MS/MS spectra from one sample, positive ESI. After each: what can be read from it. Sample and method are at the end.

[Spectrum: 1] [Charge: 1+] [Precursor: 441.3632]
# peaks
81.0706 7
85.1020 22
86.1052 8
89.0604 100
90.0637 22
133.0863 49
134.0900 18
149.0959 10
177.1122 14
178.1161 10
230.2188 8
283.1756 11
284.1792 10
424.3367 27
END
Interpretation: C22H50NO7+; most likely C22H46O7 as [M+NH4]+. No structure assigned. Likely class: Organooxygen compounds. The selected precursor is its M+1 isotope peak. Elutes at 9.5 min.

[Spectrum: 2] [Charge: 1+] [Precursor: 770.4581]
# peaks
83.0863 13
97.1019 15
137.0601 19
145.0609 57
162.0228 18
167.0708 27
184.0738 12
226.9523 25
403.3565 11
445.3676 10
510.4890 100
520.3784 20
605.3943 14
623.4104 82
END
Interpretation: Fragments with one fitting formula: 145.0609 C5H9N2O3+, 97.1019 C7H13+, 83.0863 C6H11+. Elutes at 9.8 min.

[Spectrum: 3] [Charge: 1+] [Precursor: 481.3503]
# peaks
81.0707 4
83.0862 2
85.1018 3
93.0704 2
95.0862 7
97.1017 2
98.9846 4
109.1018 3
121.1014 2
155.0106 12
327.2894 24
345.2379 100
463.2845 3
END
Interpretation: Fragments with one fitting formula: 95.0862 C7H11+. Elutes at 10.0 min.

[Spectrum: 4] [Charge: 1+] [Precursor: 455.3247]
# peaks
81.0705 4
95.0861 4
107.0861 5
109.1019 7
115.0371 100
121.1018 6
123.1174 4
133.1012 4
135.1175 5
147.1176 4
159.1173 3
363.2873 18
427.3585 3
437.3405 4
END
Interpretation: Fragments with one fitting formula: 121.1018 C9H13+, 109.1019 C8H13+. Elutes at 10.0 min.

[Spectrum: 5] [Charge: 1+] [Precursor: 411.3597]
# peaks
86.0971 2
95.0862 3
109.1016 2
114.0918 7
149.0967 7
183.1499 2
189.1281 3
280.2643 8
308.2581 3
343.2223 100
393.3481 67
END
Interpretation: The ion is C24H47N2O3+. Much of the strong signal is not assigned to this ion. Elutes at 10.1 min.

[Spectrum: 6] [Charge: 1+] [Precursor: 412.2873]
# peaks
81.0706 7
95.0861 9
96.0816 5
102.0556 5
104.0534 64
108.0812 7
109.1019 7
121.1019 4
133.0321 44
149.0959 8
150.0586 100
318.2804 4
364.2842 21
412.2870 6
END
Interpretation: A weak lead: FA 18:2 amide of methionine, C23H41NO3S, [M+H]+. Elutes at 10.3 min.
Assigned peaks: 81.0706 C6H9+; 95.0861 C7H11+; 96.0816 C6H10N+; 102.0556 C4H8NO2+; 104.0534 C4H10NS+; 108.0812 C7H10N+; 109.1019 C8H13+; 121.1019 C9H13+; 133.0321 C5H9O2S+; 149.0959 C10H13O+; 150.0586 C5H12NO2S+; 318.2804 C21H36NO+ (loss of C2H6O2S); 364.2842 C22H38NO3+ (loss of CH4S); 412.2870 precursor

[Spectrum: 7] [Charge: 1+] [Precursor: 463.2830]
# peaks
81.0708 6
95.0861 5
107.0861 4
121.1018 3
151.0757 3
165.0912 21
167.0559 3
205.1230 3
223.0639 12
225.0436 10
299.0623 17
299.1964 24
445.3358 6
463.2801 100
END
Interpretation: Fragments with one fitting formula: 121.1018 C9H13+, 107.0861 C8H11+, 95.0861 C7H11+, 81.0708 C6H9+. Elutes at 10.4 min.

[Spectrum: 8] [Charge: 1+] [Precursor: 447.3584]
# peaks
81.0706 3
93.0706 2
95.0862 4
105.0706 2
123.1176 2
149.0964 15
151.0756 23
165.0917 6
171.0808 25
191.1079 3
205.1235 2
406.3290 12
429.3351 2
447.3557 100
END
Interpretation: Fragments with one fitting formula: 149.0964 C10H13O+, 123.1176 C9H15+, 105.0706 C8H9+, 95.0862 C7H11+, 93.0706 C7H9+, 81.0706 C6H9+. Elutes at 10.4 min.

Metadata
Organism or sample type: Mus musculus
Mass spectrometer: Q Exactive
Run details: treatment: iron-deficient diet; extract: methanol-water (4:1); material: feces; time: day 96; method: C18 reverse phase, positive ESI, Q Exactive; health: healthy
Dataset: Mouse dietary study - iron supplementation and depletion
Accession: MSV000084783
